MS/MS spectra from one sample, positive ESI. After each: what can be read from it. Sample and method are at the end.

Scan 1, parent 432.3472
89.059 2
133.086 1
175.111 1 C12H15O+
257.079 1
432.347 100 precursor
Annotation: Ion formula probably C27H46NO3+. Confidence 0.51. Energy setting: 30.

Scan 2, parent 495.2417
393.210 2
437.236 100 C18H38NaO10+
495.241 4 precursor
Annotation: Ion formula probably C20H40NaO12+. Confidence 0.57. Energy setting: 60.

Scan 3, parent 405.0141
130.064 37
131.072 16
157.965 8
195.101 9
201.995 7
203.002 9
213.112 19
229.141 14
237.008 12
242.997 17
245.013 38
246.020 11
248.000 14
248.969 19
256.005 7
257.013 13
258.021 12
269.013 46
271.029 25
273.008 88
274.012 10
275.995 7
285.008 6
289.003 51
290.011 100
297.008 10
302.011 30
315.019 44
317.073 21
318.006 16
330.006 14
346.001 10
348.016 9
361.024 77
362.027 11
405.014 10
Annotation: Candidate ion formulas, none certain: C14H15O10P2+, score 0.86. Top candidate: [M+H]+ of C14H14O10P2. If C14H15O10P2+: fragments: 361.024 C13H15O8P2+, 315.019 C12H13O6P2+, 297.008 C12H11O5P2+, 289.003 C10H11O6P2+, 285.008 C11H11O5P2+, 273.008 C10H11O5P2+, 271.029 C11H13O4P2+, 269.013 C11H11O4P2+, 257.013 C10H11O4P2+, 245.013 C9H11O4P2+, 242.997 C9H9O4P2+, 237.008 C7H11O5P2+, 203.002 C7H9O3P2+, 195.101 C11H15O3+. Mass differences fit CO2 to 361.024. Energy setting: 20.

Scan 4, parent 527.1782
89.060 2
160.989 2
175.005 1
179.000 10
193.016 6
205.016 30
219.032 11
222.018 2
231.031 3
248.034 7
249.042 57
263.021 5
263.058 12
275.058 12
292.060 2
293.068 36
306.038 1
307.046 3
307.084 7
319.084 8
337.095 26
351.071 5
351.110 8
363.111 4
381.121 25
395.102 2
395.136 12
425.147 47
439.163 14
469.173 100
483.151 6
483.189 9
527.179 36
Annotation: Mass differences fit C5H8O4 to 395.136, C6H10O4 to 381.121. Energy setting: 40.

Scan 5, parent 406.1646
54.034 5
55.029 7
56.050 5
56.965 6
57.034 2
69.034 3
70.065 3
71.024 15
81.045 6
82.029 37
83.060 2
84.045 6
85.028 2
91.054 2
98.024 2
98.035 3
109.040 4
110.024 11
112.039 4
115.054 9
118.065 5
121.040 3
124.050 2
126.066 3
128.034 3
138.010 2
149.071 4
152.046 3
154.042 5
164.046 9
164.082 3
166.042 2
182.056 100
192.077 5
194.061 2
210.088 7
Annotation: Candidate ion formulas, none certain: C16H28N3O7S+, score 0.50. Low-mass fragments fit 115.054 C9H7+, 110.024 C5H4NO2+, 84.045 C4H6NO+, 82.029 C4H4NO+, 81.045 C4H5N2+, 71.024 C2H3N2O+, 55.029 C2H3N2+. Energy setting: 80.

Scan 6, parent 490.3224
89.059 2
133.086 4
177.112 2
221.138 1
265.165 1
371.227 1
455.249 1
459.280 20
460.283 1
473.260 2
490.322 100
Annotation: Mass differences fit CH5N to 459.280. Low-mass fragments fit 133.086 C6H13O3+, 89.059 C4H9O2+. Often a marker: 133.086 (polyethylene glycol unit); isomers are possible. Energy setting: 10.

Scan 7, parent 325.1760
51.029 1
52.031 2
55.054 3
61.040 2
72.892 2
75.026 3
83.086 4
85.028 4
93.037 6
107.086 3
121.101 4 C9H13+
126.091 11 C7H12NO+
136.076 7 C8H10NO+
141.956 2
144.992 3
148.076 6 C9H10NO+
149.023 7 C8H5O3+
149.079 9
149.096 6 C10H13O+
163.003 4
164.071 100 C9H10NO2+
182.081 24 C9H12NO3+
213.006 1
223.064 3
238.038 3
239.058 3
265.055 4
272.069 3
303.021 8
321.031 2
Annotation: Ion formula C16H25N2O5+; adduct and structure open. A better scan would help confirm this. Confidence 0.93. Energy setting: 30.

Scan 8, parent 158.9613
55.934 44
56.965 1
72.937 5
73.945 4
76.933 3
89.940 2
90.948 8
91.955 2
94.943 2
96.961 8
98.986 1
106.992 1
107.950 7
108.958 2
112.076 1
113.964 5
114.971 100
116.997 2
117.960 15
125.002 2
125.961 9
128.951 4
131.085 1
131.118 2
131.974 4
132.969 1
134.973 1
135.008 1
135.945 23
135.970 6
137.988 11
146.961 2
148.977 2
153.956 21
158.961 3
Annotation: Reads as inorganic or metal-containing ion. Confidence 0.80. Energy setting: 20.

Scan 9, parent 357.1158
55.971 1
58.041 1
69.020 1
144.928 1
149.849 1
178.214 1
181.084 19 C8H14NaO3+
199.022 2 C6H8NaO6+
234.175 1
296.857 1
307.965 1
314.889 1
345.253 1
350.932 1
357.116 100 precursor
Annotation: Ion formula probably C14H22NaO9+. Confidence 0.54. Energy setting: 10.

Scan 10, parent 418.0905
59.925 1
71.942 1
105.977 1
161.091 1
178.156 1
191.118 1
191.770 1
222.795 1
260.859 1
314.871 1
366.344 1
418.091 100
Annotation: Reads as inorganic or metal-containing ion. Confidence 0.65. Energy setting: 10.

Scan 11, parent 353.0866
89.060 3
125.028 2
133.086 3
175.783 2
177.055 100 C10H9O3+
177.089 17
178.227 5
194.810 2
202.128 2
226.025 2
289.065 3
307.046 2
325.061 2
341.164 3
353.086 20 precursor
Annotation: Ion formula C16H17O9+; adduct and structure open. A better scan would help confirm this. Confidence 0.97. Energy setting: 15.

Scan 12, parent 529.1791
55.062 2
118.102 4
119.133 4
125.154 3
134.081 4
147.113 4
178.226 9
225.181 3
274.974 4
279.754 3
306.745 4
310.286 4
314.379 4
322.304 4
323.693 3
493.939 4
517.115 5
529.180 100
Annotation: Low-mass fragments fit 147.113 C6H15N2O2+, 134.081 C5H12NO3+. Energy setting: 15.

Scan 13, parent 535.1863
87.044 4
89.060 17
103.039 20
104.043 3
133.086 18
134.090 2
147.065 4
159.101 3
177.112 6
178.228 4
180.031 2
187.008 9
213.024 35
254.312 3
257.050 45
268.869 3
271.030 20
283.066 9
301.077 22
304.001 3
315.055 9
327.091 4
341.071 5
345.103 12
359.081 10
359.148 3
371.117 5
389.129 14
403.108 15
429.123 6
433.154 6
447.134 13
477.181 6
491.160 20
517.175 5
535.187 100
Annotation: Candidate ion formulas, none certain: C23H37O10P2+, score 0.78; C24H31N4O8S+, score 0.12. Top candidate: [M+H]+ of C23H36O10P2. If C23H37O10P2+: main product ions: 517.175 C23H35O9P2+, 491.160 C21H33O9P2+, 477.181 C21H35O8P2+, 447.134 C19H29O8P2+, 433.154 C19H31O7P2+, 429.123 C19H27O7P2+, 403.108 C17H25O7P2+, 389.129 C17H27O6P2+, 371.117 C17H25O5P2+, 359.081 C15H21O6P2+, 345.103 C15H23O5P2+, 341.071 C15H19O5P2+, 327.091 C15H21O4P2+, 315.055 C13H17O5P2+, 301.077 C13H19O4P2+, 271.030 C11H13O4P2+, 177.112 C8H17O4+, 159.101 C8H15O3+, 147.065 C6H11O4+, 133.086 C6H13O3+, 103.039 C4H7O3+, 89.060 C4H9O2+, 87.044 C4H7O2+. Mass differences fit H2O to 517.175, C6H10O4 to 389.129. Energy setting: 25.

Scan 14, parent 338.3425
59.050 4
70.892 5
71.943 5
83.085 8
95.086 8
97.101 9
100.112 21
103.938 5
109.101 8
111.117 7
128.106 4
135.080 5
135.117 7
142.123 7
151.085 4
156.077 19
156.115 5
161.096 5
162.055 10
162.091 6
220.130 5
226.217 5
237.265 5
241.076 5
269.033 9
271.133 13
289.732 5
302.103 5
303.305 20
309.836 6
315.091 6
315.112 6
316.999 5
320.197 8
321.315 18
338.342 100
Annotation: Ion formula probably C22H44NO+. Energy setting: 20.

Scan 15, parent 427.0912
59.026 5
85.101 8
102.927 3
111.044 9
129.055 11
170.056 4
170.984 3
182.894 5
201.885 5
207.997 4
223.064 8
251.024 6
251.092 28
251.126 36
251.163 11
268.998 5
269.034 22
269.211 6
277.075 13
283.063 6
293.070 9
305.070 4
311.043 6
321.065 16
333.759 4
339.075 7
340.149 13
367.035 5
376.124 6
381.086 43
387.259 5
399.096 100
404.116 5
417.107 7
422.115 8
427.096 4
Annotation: Mass differences fit CO to 399.096, CH2O2 to 381.086. Low-mass fragments fit 129.055 C6H9O3+, 111.044 C6H7O2+, 85.101 C6H13+. Energy setting: 20.

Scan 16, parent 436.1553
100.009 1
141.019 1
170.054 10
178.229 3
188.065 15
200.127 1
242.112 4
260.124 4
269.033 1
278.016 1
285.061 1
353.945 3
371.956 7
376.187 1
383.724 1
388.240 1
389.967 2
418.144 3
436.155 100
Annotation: Mass differences fit H2O to 418.144, C6H8O6 to 260.124. Energy setting: 20.

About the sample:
Species named by the depositors: Homo sapiens
Title: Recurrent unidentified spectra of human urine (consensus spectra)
